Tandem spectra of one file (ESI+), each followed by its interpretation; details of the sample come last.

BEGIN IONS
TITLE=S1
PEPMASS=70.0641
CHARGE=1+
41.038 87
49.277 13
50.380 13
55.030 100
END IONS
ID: Tentative composition C4H8N+. This scan alone may not settle the call. Much of the strong signal is not assigned to this ion. RT = 247 s Collision energy 20.

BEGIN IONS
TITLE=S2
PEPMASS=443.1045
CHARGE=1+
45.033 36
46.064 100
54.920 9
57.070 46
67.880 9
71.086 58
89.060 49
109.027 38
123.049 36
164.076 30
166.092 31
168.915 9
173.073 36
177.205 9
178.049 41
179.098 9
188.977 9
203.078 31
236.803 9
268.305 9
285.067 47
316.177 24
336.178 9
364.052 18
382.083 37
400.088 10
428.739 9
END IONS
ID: Fragments with one fitting formula: 89.060 C4H9O2+, 71.086 C5H11+, 57.070 C4H9+, 46.064 C2H8N+, 45.033 C2H5O+. No formula scored well. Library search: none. RT = 259 s Collision energy 20.

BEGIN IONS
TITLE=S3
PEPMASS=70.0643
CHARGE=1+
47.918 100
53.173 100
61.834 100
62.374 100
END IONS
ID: Tentative composition C4H8N+. This scan alone may not settle the call. Much of the strong signal is not assigned to this ion. RT = 244 s Collision energy 20.

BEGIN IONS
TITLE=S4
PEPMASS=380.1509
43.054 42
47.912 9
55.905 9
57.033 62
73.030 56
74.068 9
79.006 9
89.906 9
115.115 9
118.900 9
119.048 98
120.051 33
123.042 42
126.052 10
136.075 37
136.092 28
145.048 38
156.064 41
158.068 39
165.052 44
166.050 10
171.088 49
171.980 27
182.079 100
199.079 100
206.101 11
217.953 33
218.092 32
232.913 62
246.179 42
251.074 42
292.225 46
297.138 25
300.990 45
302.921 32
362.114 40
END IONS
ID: Fragments with one fitting formula: 73.030 C3H5O2+, 57.033 C3H5O+, 43.054 C3H7+. Ranked ion formulas (unconfirmed): C19H26NO5S+ (score 0.13, explains 77%). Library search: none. RT = 260 s Collision energy 20.

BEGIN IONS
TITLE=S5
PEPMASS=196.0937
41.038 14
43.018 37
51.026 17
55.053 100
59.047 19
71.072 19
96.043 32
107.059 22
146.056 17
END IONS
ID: Tentative composition C10H14NO3+. Confidence 0.77. RT = 251 s Collision energy 20.
Peak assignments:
- 96.043 = C5H6NO+
- 55.053 = C4H7+
- 43.018 = C2H3O+
- 41.038 = C3H5+

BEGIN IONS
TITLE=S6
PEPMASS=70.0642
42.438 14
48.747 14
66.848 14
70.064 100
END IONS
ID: Tentative composition C4H8N+. This scan alone may not settle the call. RT = 246 s Collision energy 20.

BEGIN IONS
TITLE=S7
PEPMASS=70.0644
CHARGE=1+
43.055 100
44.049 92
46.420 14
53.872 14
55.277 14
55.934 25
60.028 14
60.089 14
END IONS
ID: Tentative composition C4H8N+. This scan alone may not settle the call. Confidence 0.87. RT = 250 s Collision energy 20.
Peak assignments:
- 44.049 = C2H6N+ (loss of C2H2)
- 43.055 = C3H7+ (loss of HCN)

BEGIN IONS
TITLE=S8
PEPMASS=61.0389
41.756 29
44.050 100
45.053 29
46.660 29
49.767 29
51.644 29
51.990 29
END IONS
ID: Tentative composition CH5N2O+. Much of the strong signal is not assigned to this ion. RT = 247 s Collision energy 20.

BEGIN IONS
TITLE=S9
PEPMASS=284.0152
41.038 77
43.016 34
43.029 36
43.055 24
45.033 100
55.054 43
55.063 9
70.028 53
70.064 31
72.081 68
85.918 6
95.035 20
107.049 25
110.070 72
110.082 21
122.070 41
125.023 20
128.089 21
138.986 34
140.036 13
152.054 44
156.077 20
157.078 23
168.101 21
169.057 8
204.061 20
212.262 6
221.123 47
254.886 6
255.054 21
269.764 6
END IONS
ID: [M+Na]+ of C9H11NO6S; best candidate, uncertain: tyrosine O-sulfate, NC(Cc1ccc(OS(=O)(=O)O)cc1)C(=O)O. Class: Carboxylic acids and derivatives. Another ion of the same compound would help confirm this. Confidence 0.67. RT = 257 s Collision energy 20.
Peak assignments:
- 204.061 = C9H11NNaO3+ (loss of SO3)
- 125.023 = C6H5O3+
- 107.049 = C7H7O+
- 70.064 = C4H8N+
- 70.028 = C3H4NO+
- 55.054 = C4H7+
- 45.033 = C2H5O+
- 43.055 = C3H7+
- 43.016 = C2H3O+
- 41.038 = C3H5+

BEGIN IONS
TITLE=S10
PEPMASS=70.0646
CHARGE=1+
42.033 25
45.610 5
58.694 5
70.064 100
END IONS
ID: Tentative composition C4H8N+. This scan alone may not settle the call. Confidence 0.87. RT = 249 s Collision energy 20.
Ranked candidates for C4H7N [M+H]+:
- 2-methylcyclopropan-1-imine, CC1CC1=N (0.12)
- 2-methylideneazetidine, C=C1CCN1 (0.04)
- 1-Pyrroline, C1=NCCC1 (0.03)
- Butyronitrile, CCCC#N (0.03)
- other (0.78)
Peak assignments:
- 70.064 = precursor
- 42.033 = C2H4N+ (loss of C2H4)

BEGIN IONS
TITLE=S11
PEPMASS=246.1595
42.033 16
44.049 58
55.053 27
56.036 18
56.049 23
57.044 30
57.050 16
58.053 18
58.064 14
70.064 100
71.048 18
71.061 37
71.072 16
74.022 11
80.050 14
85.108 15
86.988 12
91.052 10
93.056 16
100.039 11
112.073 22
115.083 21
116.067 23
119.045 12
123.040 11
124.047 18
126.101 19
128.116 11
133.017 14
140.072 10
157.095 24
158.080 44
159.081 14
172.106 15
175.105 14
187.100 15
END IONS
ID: C10H21N4O3+; most likely C10H20N4O3 as [M+H]+. No structure assigned. What was isolated is the M+1 isotope of that ion. Confidence 0.77. RT = 248 s Collision energy 20.

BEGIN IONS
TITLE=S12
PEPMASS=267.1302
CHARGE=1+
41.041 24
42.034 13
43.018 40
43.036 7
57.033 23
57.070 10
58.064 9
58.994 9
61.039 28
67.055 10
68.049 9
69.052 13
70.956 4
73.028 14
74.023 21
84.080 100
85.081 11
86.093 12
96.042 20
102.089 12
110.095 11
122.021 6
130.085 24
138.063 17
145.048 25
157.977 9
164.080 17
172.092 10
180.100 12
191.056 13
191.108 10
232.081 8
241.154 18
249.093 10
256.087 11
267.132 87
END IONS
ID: Fragments with one fitting formula: 84.080 C5H10N+, 74.023 C2H4NO2+, 73.028 C3H5O2+, 67.055 C5H7+, 58.064 C3H8N+, 57.070 C4H9+, 57.033 C3H5O+, 43.018 C2H3O+, 42.034 C2H4N+. Ranked ion formulas (unconfirmed): C13H19N2O4+ (score 0.10, explains 75%). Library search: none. RT = 252 s Collision energy 20.

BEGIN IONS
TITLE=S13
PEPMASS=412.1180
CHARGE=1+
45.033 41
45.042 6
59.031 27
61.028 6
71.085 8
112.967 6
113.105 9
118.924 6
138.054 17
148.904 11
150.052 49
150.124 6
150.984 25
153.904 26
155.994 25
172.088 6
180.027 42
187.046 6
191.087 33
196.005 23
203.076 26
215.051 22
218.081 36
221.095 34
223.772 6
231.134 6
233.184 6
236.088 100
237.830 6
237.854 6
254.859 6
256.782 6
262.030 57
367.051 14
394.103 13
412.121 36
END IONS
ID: Losses from the precursor: C6H8O6 to 236.088. Fragments with one fitting formula: 113.105 C6H13N2+, 71.085 C5H11+, 61.028 C2H5O2+, 45.033 C2H5O+. Ranked ion formulas (unconfirmed): C22H22NO5S+ (score 0.26, explains 81%). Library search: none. RT = 251 s Collision energy 20.

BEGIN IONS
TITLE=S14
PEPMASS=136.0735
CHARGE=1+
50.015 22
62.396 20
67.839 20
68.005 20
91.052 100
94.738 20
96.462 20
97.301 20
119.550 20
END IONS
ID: Ion formula C8H10NO+; adduct and structure open. This scan alone may not settle the call. Much of the strong signal is not assigned to this ion. RT = 244 s Collision energy 20.

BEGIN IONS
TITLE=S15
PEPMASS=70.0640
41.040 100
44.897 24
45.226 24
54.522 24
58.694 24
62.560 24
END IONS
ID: Tentative composition C4H8N+. May be an in-source fragment. Much of the strong signal is not assigned to this ion. RT = 249 s Collision energy 20.

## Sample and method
Source: Homo sapiens
MS platform: Bruker TIMS tof MS
Material: urine
Extract: untreated raw urine
This injection: sample source: Urine; chromatography: Reversed phase; Bruker Intensity Solo 1.8 C18-2 (2.1 × 100 mm 1.8 μm 90 Å); factor: Metabolite peak Area
Data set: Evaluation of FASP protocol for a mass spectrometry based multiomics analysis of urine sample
